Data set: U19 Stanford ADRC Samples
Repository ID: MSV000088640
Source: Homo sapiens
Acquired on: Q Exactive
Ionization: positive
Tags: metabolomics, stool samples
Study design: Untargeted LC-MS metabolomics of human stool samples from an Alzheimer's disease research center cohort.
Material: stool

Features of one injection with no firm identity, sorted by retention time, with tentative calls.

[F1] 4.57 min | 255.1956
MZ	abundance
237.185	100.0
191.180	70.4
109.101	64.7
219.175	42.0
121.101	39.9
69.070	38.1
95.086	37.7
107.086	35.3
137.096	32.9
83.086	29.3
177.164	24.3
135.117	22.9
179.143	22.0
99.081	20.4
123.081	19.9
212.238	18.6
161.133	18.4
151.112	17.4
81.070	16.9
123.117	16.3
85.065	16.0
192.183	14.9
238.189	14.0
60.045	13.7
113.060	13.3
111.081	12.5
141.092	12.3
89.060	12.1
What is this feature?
Ion C15H27O3+, likely [M+H]+ of C15H26O3; structure open. Estimated probability 0.86.
Fragment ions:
- 69.070 C5H9+
- 81.070 C6H9+
- 83.086 C6H11+
- 85.065 C5H9O+
- 95.086 C7H11+
- 99.081 C6H11O+
- 107.086 C8H11+
- 109.101 C8H13+
- 111.081 C7H11O+
- 113.060 C6H9O2+
- 121.101 C9H13+
- 123.081 C8H11O+
- 123.117 C9H15+
- 135.117 C10H15+
- 137.096 C9H13O+
- 141.092 C8H13O2+
- 151.112 C10H15O+
- 161.133 C12H17+ (C3H10O3 lost)
- 177.164 C13H21+ (C2H6O3 lost)
- 179.143 C12H19O+ (C3H8O2 lost)
- 191.180 C14H23+ (CH2O2 + H2O lost)
- 219.175 C15H23O+ (2 H2O lost)
- 237.185 C15H25O2+ (H2O lost)

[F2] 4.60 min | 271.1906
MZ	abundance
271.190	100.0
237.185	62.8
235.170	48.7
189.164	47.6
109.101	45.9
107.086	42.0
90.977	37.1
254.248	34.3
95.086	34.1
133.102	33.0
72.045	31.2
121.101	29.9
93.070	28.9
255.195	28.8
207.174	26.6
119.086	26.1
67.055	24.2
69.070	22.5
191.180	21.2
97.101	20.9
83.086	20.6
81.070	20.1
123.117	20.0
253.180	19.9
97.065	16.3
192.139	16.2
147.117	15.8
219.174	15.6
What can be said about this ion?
The ion is C15H27O4+. Estimated probability 0.99.
Fragment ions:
- 67.055 C5H7+
- 69.070 C5H9+
- 81.070 C6H9+
- 83.086 C6H11+
- 93.070 C7H9+
- 95.086 C7H11+
- 97.065 C6H9O+
- 97.101 C7H13+
- 107.086 C8H11+
- 109.101 C8H13+
- 119.086 C9H11+
- 121.101 C9H13+
- 123.117 C9H15+
- 133.102 C10H13+
- 147.117 C11H15+
- 189.164 C14H21+ (CH6O4 lost)
- 191.180 C14H23+ (CH4O4 lost)
- 207.174 C14H23O+ (CH2O2 + H2O lost)
- 235.170 C15H23O2+ (2 H2O lost)
- 253.180 C15H25O3+ (H2O lost)
- 271.190 C15H27O4+ precursor

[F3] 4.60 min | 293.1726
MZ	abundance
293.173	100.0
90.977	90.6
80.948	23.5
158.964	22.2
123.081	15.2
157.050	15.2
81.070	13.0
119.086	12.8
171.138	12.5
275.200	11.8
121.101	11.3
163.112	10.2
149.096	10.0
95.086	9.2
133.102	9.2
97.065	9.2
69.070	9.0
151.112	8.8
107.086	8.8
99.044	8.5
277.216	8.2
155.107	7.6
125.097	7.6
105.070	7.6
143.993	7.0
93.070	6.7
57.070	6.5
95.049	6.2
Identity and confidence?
The ion is C15H26NaO4+. This scan alone may not settle the call.
